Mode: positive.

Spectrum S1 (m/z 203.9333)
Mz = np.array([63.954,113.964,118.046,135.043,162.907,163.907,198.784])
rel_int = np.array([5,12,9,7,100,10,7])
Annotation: Reads as inorganic or metal-containing ion. A better scan would help confirm this. (p = 0.78). Elutes at 7.1 min.

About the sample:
Species: Homo sapiens
Acquired on: Q Exactive
Sample: material: blood plasma
Dataset: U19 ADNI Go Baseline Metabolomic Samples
